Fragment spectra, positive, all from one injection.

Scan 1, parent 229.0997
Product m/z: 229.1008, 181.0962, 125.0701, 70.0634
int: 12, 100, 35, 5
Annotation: [M+H]+ of C10H16N2O2S; a weak lead is cyclo(methionylpropyl), CSCCC1NC(=O)C2CCCN2C1=O or something close to it. (p = 0.60). RT = 2.1 min.
Structure candidates for C10H16N2O2S [M+H]+, most likely first: cyclo(methionylpropyl), CSCCC1NC(=O)C2CCCN2C1=O (0.60) | not listed (0.40)
Annotated peaks: m/z 70.0634 C4H8N+ (C6H9NO2S lost) | m/z 125.0701 C6H9N2O+ (C4H8OS lost) | m/z 181.0962 C9H13N2O2+ (CH4S lost) | m/z 229.1008 C10H17N2O2S+ (precursor)

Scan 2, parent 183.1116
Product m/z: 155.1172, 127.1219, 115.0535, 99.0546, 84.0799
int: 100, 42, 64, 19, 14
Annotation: Tentative composition C9H15N2O2+. (p = 0.51). RT = 3.1 min.
Annotated peaks: m/z 84.0799 C5H10N+ (C4H5NO2 lost) | m/z 99.0546 C4H7N2O+ (C5H8O lost) | m/z 127.1219 C7H15N2+ (C2O2 lost) | m/z 155.1172 C8H15N2O+ (CO lost)

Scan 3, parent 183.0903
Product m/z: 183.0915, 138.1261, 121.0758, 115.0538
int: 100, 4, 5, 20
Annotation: [M+H]+ of C12H10N2; a weak lead is Harman, Cc1nccc2c1[nH]c1ccccc12 or something close to it. (p = 0.52). RT = 3.6 min.
Structure candidates for C12H10N2 [M+H]+, most likely first: Harman, Cc1nccc2c1[nH]c1ccccc12 (0.41) | not listed (0.59)
Annotated peaks: m/z 115.0538 C9H7+ (C3H4N2 lost) | m/z 183.0915 C12H11N2+ (precursor)

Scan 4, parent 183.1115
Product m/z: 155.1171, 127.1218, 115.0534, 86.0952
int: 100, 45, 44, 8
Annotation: Tentative composition C9H15N2O2+. (p = 0.51). RT = 3.3 min.
Annotated peaks: m/z 86.0952 C5H12N+ (C4H3NO2 lost) | m/z 127.1218 C7H15N2+ (C2O2 lost) | m/z 155.1171 C8H15N2O+ (CO lost)

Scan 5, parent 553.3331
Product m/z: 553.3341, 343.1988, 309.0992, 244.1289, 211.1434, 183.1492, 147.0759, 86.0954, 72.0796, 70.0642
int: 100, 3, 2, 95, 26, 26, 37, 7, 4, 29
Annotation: [M+H]+ of C26H44N6O7; a weak lead is CC(C)CC(N)C(=O)N1CCCC1C(=O)NC(C(=O)N1CCCC1C(=O)NC(CCC(N)=O)C(=O)O)C(C)C or something close to it. (p = 0.54). RT = 4.1 min.
Structure candidates for C26H44N6O7 [M+H]+, most likely first: CC(C)CC(N)C(=O)N1CCCC1C(=O)NC(C(=O)N1CCCC1C(=O)NC(CCC(N)=O)C(=O)O)C(C)C (0.54) | not listed (0.46)
Annotated peaks: m/z 70.0642 C4H8N+ | m/z 72.0796 C4H10N+ | m/z 86.0954 C5H12N+ | m/z 147.0759 C5H11N2O3+ | m/z 183.1492 C10H19N2O+ | m/z 211.1434 C11H19N2O2+ | m/z 244.1289 C10H18N3O4+ | m/z 553.3341 C26H45N6O7+ (precursor)

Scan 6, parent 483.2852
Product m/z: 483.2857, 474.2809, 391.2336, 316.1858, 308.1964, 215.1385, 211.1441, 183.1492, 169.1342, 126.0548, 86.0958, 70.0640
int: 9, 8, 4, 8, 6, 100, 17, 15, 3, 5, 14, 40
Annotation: Small ions: 86.0958 C5H12N+, 70.0640 C4H8N+. Often a marker: 70.0640 (proline immonium); isomers are possible. Candidate ion formulas, none certain: C28H39N2O5+ 0.18. RT = 5.5 min

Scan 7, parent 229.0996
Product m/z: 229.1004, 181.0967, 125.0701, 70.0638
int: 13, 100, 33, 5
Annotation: [M+H]+ of C10H16N2O2S; a weak lead is cyclo(methionylpropyl), CSCCC1NC(=O)C2CCCN2C1=O or something close to it. (p = 0.60). RT = 2.3 min.
Structure candidates for C10H16N2O2S [M+H]+, most likely first: cyclo(methionylpropyl), CSCCC1NC(=O)C2CCCN2C1=O (0.60) | not listed (0.40)
Annotated peaks: m/z 70.0638 C4H8N+ (C6H9NO2S lost) | m/z 125.0701 C6H9N2O+ (C4H8OS lost) | m/z 181.0967 C9H13N2O2+ (CH4S lost) | m/z 229.1004 C10H17N2O2S+ (precursor)

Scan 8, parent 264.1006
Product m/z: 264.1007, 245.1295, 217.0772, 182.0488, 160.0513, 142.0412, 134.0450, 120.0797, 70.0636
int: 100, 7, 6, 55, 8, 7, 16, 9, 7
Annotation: Small ions: 70.0636 C4H8N+. Candidate ion formulas, none certain: C9H18N3O4S+ 0.20. RT = 4.7 min

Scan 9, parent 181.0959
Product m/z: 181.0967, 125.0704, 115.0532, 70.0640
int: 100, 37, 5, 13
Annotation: Tentative composition C9H13N2O2+. (p = 0.78). RT = 3.0 min.
Annotated peaks: m/z 70.0640 C4H8N+ (C5H5NO2 lost) | m/z 125.0704 C6H9N2O+ (C3H4O lost) | m/z 181.0967 C9H13N2O2+ (precursor)

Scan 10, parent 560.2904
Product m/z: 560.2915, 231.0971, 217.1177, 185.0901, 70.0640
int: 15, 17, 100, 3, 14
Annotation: Tentative composition C24H42N5O10+. (p = 0.74). RT = 3.6 min.
Annotated peaks: m/z 70.0640 C4H8N+ | m/z 217.1177 C9H17N2O4+ | m/z 231.0971 C9H15N2O5+ | m/z 560.2915 C24H42N5O10+ (precursor)

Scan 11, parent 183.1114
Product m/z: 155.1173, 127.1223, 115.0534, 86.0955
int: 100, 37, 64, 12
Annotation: Tentative composition C9H15N2O2+. (p = 0.51). RT = 3.1 min.
Annotated peaks: m/z 86.0955 C5H12N+ (C4H3NO2 lost) | m/z 127.1223 C7H15N2+ (C2O2 lost) | m/z 155.1173 C8H15N2O+ (CO lost)

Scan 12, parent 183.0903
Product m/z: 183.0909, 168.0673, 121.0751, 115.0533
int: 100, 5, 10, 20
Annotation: [M+H]+ of C12H10N2; a weak lead is Harman, Cc1nccc2c1[nH]c1ccccc12 or something close to it. (p = 0.52). RT = 3.8 min.
Structure candidates for C12H10N2 [M+H]+, most likely first: Harman, Cc1nccc2c1[nH]c1ccccc12 (0.48) | Marinoquinoline A, Cc1nc2ccccc2c2cc[nH]c12 (0.13) | not listed (0.39)
Annotated peaks: m/z 115.0533 C9H7+ (C3H4N2 lost) | m/z 183.0909 C12H11N2+ (precursor)

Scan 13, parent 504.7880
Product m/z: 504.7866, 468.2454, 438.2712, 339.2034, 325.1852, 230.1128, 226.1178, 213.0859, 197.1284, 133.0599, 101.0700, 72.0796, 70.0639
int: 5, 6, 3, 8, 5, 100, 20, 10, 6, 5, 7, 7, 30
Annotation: Small ions: 101.0700 C4H9N2O+, 72.0796 C4H10N+, 70.0639 C4H8N+. Often a marker: 70.0639 (proline immonium); isomers are possible. RT = 5.7 min

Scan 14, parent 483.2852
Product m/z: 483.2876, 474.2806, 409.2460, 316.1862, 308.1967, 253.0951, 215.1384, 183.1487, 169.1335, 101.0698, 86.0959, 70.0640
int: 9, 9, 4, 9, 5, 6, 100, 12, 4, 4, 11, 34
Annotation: Small ions: 86.0959 C5H12N+, 70.0640 C4H8N+. Often a marker: 70.0640 (proline immonium); isomers are possible. Candidate ion formulas, none certain: C28H39N2O5+ 0.19. RT = 5.4 min

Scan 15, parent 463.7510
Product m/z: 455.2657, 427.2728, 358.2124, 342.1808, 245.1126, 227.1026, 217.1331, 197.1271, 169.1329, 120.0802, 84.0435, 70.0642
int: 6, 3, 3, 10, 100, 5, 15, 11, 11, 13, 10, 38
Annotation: Small ions: 120.0802 C8H10N+, 70.0642 C4H8N+. Often a marker: 70.0642 (proline immonium); isomers are possible. RT = 5.8 min

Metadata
Source: Burkholderia multivorans
MS platform: impact II
Time: 48 h
Strain: ATCC17616
Medium: LB
Extract: ethyl acetate
Dataset: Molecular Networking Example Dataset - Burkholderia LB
